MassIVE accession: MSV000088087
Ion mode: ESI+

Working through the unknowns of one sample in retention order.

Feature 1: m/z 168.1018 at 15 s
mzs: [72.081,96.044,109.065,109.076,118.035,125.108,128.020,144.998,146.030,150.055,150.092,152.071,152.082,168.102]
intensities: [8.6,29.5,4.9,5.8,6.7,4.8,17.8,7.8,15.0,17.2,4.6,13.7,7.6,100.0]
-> Composition C9H14NO2+; not identified further.

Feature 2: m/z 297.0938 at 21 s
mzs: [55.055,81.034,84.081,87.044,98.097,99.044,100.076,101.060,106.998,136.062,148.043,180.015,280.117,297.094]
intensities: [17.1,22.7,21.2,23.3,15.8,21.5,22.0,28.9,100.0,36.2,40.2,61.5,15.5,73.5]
ann: ["C4H7+","C5H5O+","C5H10N+","C4H7O2+","C6H12N+","C5H7O2+","C5H10NO+","C5H9O2+","C3H7S2+",null,"C5H10NO2S+","C5H10NO2S2+",null,"precursor"]
-> Ion formula probably C10H21N2O4S2+. (p = 0.68).
Ranked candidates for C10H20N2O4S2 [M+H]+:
Penicillamine disulfide, CC(C)(SSC(C)(C)C(N)C(=O)O)C(N)C(=O)O, p=0.35
CCOC(=O)C(N)CSSCC(N)C(=O)OCC, p=0.05
something else, p=0.60

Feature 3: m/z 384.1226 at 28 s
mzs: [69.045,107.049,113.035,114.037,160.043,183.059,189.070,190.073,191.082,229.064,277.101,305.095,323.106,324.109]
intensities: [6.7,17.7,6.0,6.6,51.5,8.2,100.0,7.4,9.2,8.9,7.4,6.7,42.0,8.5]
ann: ["C3H5N2+","C7H7O+","C4H5N2O2+","C5H8NS+","C6H10NO2S+","C8H11N2OS+",null,null,"C10H11N2O2+","C9H13N2O3S+","C14H17N2O2S+","C15H17N2O3S+ (loss of CH5NO3)","C15H19N2O4S+ (loss of CH3NO2)",null]
-> Ion C16H22N3O6S+, likely [M+H]+ of C16H21N3O6S; structure open. Likely class: Carboxylic acids and derivatives. (p = 0.80).
Ranked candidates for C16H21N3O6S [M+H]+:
amoxicilloic acid, CC1(C)SC(C(NC(=O)C(N)c2ccc(O)cc2)C(=O)O)NC1C(=O)O, p=0.50
CC(C)(S)C(N=CC(NC(=O)C(N)c1ccc(O)cc1)C(=O)O)C(=O)O, p=0.04
something else, p=0.46

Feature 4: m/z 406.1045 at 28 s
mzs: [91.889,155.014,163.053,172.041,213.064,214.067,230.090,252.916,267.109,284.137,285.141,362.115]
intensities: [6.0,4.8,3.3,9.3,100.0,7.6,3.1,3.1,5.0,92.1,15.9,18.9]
ann: [null,null,null,"C5H11NNaO2S+","C10H10N2NaO2+",null,null,null,null,"C14H19N3NaO2+",null,"C15H21N3NaO4S+ (loss of CO2)"]
-> Ion formula probably C16H21N3NaO6S+. Likely class: Carboxylic acids and derivatives. (p = 0.57).
Ranked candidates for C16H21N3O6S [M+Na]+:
amoxicilloic acid, CC1(C)SC(C(NC(=O)C(N)c2ccc(O)cc2)C(=O)O)NC1C(=O)O, p=0.45
something else, p=0.55

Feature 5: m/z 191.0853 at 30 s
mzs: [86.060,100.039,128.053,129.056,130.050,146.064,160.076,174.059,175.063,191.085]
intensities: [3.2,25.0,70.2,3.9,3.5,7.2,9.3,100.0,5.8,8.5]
ann: [null,"C4H6NO2+ (loss of C3H9NS)","C6H10NS+ (loss of CH5NO2)",null,null,"C6H12NOS+ (loss of CH3NO)",null,"C7H12NO2S+ (loss of NH3)",null,"precursor"]
-> Ion formula probably C7H15N2O2S+. Likely class: Carboxylic acids and derivatives. (p = 0.82).
Ranked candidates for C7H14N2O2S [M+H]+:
2-(3-aminopropyl)-1,3-thiazolidine-4-carboxylic acid, NCCCC1NC(C(=O)O)CS1, p=0.18
CC1(C)SC(CN)NC1C(=O)O, p=0.04
something else, p=0.78

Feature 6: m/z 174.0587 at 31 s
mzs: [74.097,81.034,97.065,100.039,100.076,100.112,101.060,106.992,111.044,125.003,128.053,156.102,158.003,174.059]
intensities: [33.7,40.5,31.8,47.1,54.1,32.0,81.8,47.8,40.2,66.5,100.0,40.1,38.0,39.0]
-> Mass differences fit CH2O2 to 128.053. Small ions: 111.044 C6H7O2+, 101.060 C5H9O2+, 100.076 C5H10NO+, 100.039 C4H6NO2+, 97.065 C6H9O+, 81.034 C5H5O+. Formula: undetermined. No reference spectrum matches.

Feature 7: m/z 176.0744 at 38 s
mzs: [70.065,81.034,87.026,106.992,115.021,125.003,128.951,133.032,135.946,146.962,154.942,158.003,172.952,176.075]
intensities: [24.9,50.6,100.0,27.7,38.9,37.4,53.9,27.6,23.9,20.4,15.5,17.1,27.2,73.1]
ann: ["C4H8N+","C5H5O+ (loss of C2H9NOS)","C4H7S+ (loss of C3H7NO2)",null,"C5H7OS+ (loss of C2H7NO)",null,null,"C5H9O2S+ (loss of C2H5N)",null,null,null,null,null,"precursor"]
-> Ion formula probably C7H14NO2S+. The call may need more than this one scan. (p = 0.71).
Ranked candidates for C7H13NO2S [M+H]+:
2,5,5-trimethylthiazolidine-4-carboxylic acid, CC1NC(C(=O)O)C(C)(C)S1, p=0.40
something else, p=0.60

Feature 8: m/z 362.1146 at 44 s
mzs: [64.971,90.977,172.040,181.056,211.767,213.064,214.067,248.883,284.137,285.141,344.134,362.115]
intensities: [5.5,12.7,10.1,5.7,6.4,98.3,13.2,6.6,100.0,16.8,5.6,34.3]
ann: [null,null,null,null,null,"C10H10N2NaO2+",null,null,"C14H19N3NaO2+ (loss of CH2O2S)",null,null,"precursor"]
-> Tentatively CC1(C)SC(CNC(=O)C(N)c2ccc(O)cc2)NC1C(=O)O (C15H21N3O4S, [M+Na]+). (p = 0.55).
Ranked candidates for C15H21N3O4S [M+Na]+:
CC1(C)SC(CNC(=O)C(N)c2ccc(O)cc2)NC1C(=O)O, p=0.55
something else, p=0.45

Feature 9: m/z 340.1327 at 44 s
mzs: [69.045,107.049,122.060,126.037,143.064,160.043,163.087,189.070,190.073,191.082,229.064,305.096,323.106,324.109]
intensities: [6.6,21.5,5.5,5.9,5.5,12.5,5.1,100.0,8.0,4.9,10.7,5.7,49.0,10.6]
ann: ["C3H5N2+","C7H7O+","C7H8NO+","C6H8NS+","C6H11N2S+","C6H10NO2S+","C9H11N2O+","C7H13N2O2S+",null,"C10H11N2O2+","C9H13N2O3S+","C15H17N2O3S+ (loss of H2O + NH3)","C15H19N2O4S+ (loss of NH3)",null]
-> Ion formula probably C15H22N3O4S+. Likely class: Carboxylic acids and derivatives. (p = 0.89)

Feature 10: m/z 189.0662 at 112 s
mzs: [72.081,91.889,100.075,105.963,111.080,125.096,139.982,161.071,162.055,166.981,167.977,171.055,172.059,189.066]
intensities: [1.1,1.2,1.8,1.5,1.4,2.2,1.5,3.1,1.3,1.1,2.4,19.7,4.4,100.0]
ann: [null,null,null,null,null,null,null,"C9H9N2O+ (loss of CO)","C9H8NO2+ (loss of HCN)",null,null,"C10H7N2O+ (loss of H2O)",null,"precursor"]
-> Ion formula probably C10H9N2O2+. The call may need more than this one scan. (p = 0.83).
Ranked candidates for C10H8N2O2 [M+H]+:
6-(6-oxo-1H-pyridin-2-yl)-1H-pyridin-2-one, O=c1cccc(-c2cccc(=O)[nH]2)[nH]1, p=0.28
5-(6-oxo-1H-pyridin-3-yl)-1H-pyridin-2-one, O=c1ccc(-c2ccc(=O)[nH]c2)c[nH]1, p=0.06
O=c1[nH]cc2c3c(c[nH]c(=O)c13)CC2, p=0.04
something else, p=0.62

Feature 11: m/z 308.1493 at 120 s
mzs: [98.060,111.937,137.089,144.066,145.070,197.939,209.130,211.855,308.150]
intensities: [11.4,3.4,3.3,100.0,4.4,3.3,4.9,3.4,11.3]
ann: ["C5H8NO+",null,null,"C6H10NO3+",null,null,null,null,"precursor"]
-> Ion formula probably C16H22NO5+. This scan alone may not settle the call. (p = 0.76).
Ranked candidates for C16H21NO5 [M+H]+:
2-(4-phenylbutanoylamino)hexanedioic acid, O=C(O)CCCC(NC(=O)CCCc1ccccc1)C(=O)O, p=0.11
something else, p=0.89

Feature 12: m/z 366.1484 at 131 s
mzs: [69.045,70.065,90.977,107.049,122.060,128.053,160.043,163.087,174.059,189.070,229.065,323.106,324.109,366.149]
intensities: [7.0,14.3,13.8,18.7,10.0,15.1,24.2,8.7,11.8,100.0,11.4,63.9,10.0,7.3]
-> Formula candidates: C17H24N3O4S+ 0.68. Top candidate: [M+H]+ of C17H23N3O4S. Assuming C17H24N3O4S+: main product ions: 323.106 C15H19N2O4S+, 229.065 C9H13N2O3S+, 174.059 C7H12NO2S+, 163.087 C9H11N2O+, 160.043 C6H10NO2S+, 128.053 C6H10NS+, 122.060 C7H8NO+, 107.049 C7H7O+, 70.065 C4H8N+, 69.045 C3H5N2+. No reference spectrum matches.

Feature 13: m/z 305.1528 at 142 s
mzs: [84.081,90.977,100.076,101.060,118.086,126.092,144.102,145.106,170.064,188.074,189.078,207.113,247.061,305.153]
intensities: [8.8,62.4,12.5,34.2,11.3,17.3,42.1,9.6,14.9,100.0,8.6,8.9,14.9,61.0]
ann: ["C5H10N+",null,"C5H10NO+","C5H9O2+","C5H12NO2+","C7H12NO+","C7H14NO2+",null,"C8H12NOS+","C8H14NO2S+",null,"C11H15N2O2+ (loss of C2H10O2S)",null,"precursor"]
-> Ion C13H25N2O4S+, likely [M+H]+ of C13H24N2O4S; structure open. This scan alone may not settle the call. (p = 0.75)

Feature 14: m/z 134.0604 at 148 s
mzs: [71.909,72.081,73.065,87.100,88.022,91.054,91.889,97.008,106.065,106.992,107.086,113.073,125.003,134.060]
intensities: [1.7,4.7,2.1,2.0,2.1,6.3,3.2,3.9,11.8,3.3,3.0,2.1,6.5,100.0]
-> Composition C8H8NO+; not identified further.

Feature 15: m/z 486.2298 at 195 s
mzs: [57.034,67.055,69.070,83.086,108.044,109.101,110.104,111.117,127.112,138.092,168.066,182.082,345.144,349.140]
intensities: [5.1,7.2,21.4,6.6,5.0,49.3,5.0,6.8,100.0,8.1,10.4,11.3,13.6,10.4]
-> Small ions: 168.066 C8H10NO3+, 138.092 C8H12NO+, 127.112 C8H15O+, 111.117 C8H15+, 109.101 C8H13+, 108.044 C6H6NO+, 83.086 C6H11+, 69.070 C5H9+, 67.055 C5H7+, 57.034 C3H5O+. Formula: undetermined. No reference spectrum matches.

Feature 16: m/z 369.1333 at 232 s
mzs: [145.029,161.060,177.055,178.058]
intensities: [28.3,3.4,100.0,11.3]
ann: ["C9H5O2+",null,"C10H9O3+ feruloyl acylium",null]
-> [M+H]+ of C21H20O6, probably curcumin, COc1cc(C=CC(=O)CC(=O)C=Cc2ccc(O)c(OC)c2)ccc1O. Likely class: Diarylheptanoids. (p = 0.86).
Ranked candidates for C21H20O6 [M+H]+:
curcumin, COc1cc(C=CC(=O)CC(=O)C=Cc2ccc(O)c(OC)c2)ccc1O, p=0.86
COc1ccc(C=CC(=O)CC(=O)C=Cc2cccc(O)c2OC)cc1O, p=0.03
something else, p=0.11

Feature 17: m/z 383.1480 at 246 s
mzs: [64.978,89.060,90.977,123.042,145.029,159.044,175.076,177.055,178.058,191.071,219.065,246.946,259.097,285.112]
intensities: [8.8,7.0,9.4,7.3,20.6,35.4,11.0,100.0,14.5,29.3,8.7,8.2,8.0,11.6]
ann: [null,null,null,null,"C9H5O2+","C10H7O2+","C11H11O2+","C10H9O3+",null,"C11H11O3+","C12H11O4+",null,"C15H15O4+","C17H17O4+ (loss of C5H6O2)"]
-> [M+H]+ of C22H22O6; a weak lead is COc1cc(C=CC(=O)CC(=O)C=Cc2ccc(OC)c(OC)c2)ccc1O or something close to it. (p = 0.52).
Ranked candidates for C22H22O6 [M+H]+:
COc1cc(C=CC(=O)CC(=O)C=Cc2ccc(OC)c(OC)c2)ccc1O, p=0.18
COc1cc(C=CC(=O)CC(=O)C=Cc2cc(C)c(O)c(OC)c2)ccc1O, p=0.17
1,8-bis(4-hydroxy-3-methoxyphenyl)octa-1,6-diene-3,5-dione, COc1cc(C=CC(=O)CC(=O)C=CCc2ccc(O)c(OC)c2)ccc1O, p=0.10
COC1=CC(C=CC(=O)C=C(O)C=Cc2ccc(O)c(OC)c2)=CCC=C1O, p=0.05
COc1cc(C=CC(=O)CC(=O)C(C)=Cc2ccc(O)c(OC)c2)ccc1O (in silico), p=0.03
something else, p=0.47

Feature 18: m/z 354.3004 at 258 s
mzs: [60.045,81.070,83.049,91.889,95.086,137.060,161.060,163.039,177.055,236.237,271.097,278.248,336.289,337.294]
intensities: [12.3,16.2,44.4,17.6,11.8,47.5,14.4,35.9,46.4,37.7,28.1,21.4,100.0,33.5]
ann: ["C2H6NO+","C6H9+","C5H7O+",null,"C7H11+","C8H9O2+",null,null,null,"C16H30N+",null,"C18H32NO+ (loss of C3H8O2)","C21H38NO2+ (loss of H2O)",null]
-> Likely the lipid Cer 21:2;O2 (C21H39NO3, [M+H]+). (p = 0.82)

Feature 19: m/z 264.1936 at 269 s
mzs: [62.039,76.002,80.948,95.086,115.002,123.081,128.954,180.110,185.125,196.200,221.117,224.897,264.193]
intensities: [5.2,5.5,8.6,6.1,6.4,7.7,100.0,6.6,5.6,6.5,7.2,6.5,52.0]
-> Likely inorganic or metal-containing ion. This scan alone may not settle the call. (p = 0.78)

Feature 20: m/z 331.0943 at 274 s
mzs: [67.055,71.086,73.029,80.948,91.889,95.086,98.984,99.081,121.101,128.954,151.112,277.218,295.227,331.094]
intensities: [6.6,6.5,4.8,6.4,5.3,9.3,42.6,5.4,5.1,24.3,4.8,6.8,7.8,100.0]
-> Composition C19H16NaO4+; not identified further. Another ion of the same compound would help confirm this.

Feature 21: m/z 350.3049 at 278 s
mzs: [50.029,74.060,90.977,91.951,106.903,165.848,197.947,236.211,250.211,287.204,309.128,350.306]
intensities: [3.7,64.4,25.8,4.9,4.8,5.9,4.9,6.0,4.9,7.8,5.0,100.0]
ann: [null,"C3H8NO+",null,null,null,null,null,null,null,null,null,"precursor"]
-> Ion formula probably C22H40NO2+. This scan alone may not settle the call. (p = 0.87)

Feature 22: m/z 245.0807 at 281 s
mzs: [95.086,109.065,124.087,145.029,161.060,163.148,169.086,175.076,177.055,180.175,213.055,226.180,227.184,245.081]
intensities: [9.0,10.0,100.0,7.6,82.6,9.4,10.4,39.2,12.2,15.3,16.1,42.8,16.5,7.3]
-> Composition C14H13O4+; not identified further. This scan alone may not settle the call.

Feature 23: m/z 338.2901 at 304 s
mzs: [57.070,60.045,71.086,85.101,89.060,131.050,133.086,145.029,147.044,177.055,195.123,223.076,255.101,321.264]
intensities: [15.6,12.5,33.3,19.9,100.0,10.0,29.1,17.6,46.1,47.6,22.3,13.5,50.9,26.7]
ann: ["C4H9+",null,"C5H11+","C6H13+",null,null,null,null,null,null,"C8H19O5+",null,null,"C17H37O5+ (loss of NH3)"]
-> Tentatively 2-[2-[2-(2-nonoxyethoxy)ethoxy]ethoxy]ethanol, CCCCCCCCCOCCOCCOCCOCCO (C17H36O5, [M+NH4]+). Likely class: Organooxygen compounds. (p = 0.66).
Ranked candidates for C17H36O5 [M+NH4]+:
2-[2-[2-(2-nonoxyethoxy)ethoxy]ethoxy]ethanol, CCCCCCCCCOCCOCCOCCOCCO, p=0.66
something else, p=0.34

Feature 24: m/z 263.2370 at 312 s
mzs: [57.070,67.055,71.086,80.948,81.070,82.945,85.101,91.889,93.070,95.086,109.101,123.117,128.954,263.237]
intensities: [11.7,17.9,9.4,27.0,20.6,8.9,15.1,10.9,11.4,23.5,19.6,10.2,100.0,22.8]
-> Ion formula probably C18H31O+.

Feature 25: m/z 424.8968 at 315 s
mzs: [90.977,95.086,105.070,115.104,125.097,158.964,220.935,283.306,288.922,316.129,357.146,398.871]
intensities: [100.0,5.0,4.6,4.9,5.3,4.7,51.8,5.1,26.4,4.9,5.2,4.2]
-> Small ions: 125.097 C8H13O+, 95.086 C7H11+. Formula: undetermined. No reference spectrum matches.

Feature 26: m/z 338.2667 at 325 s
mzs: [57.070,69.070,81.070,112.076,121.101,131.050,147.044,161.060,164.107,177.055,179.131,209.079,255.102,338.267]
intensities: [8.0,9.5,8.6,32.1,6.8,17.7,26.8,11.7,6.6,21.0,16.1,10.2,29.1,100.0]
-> Ion formula probably C18H37NNaO3+. Another ion of the same compound would help confirm this.

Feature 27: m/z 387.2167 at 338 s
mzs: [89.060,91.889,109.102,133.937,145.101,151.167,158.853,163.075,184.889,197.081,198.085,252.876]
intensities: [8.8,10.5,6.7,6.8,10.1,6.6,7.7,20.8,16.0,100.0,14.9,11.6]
ann: [null,null,"C8H13+",null,"C11H13+",null,null,"C10H11O2+",null,"C10H13O4+",null,null]
-> Ion formula probably C23H31O5+. (p = 0.85).
Ranked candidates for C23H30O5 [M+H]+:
Ankaflavin, CC=CC1=CC2=C(CO1)C(=O)C1(C)OC(=O)C(C(=O)CCCCCCC)C1C2, p=0.07
Methyl dodonate A acetate, COC(=O)C12C=CC(OC(C)=O)C3C(C)(CCc4ccoc4)C(C)CCC31C2, p=0.04
C=CCOCCc1c(CCCc2ccccc2)c(O)c(OC)c(OC)c1OC, p=0.04
something else, p=0.85

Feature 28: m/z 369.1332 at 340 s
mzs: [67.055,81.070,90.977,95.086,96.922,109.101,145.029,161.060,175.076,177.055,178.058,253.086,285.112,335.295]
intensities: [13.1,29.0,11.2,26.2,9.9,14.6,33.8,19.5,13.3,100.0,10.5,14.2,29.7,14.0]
ann: ["C5H7+","C6H9+",null,"C7H11+",null,"C8H13+","C9H5O2+","C10H9O2+","C11H11O2+","C10H9O3+",null,"C16H13O3+","C17H17O4+ (loss of C4H4O2)",null]
-> Tentatively curcumin, COc1cc(C=CC(=O)CC(=O)C=Cc2ccc(O)c(OC)c2)ccc1O (C21H20O6, [M+H]+). Likely class: Diarylheptanoids. (p = 0.54).
Ranked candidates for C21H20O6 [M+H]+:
curcumin, COc1cc(C=CC(=O)CC(=O)C=Cc2ccc(O)c(OC)c2)ccc1O, p=0.54
COc1ccc(C=CC(=O)CC(=O)C=Cc2cccc(O)c2OC)cc1O, p=0.22
something else, p=0.24

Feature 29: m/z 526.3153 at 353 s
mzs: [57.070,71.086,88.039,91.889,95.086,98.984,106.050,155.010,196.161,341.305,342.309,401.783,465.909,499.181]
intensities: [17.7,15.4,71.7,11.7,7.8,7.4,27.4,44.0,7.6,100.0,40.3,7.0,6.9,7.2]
ann: ["C4H9+","C5H11+","C3H6NO2+",null,"C7H11+","H4O4P+","C3H8NO3+","C3H8O5P+",null,"C21H41O3+",null,null,null,null]
-> Tentatively the lipid LPS 18:0 (C24H48NO9P, [M+H]+). (p = 0.62)
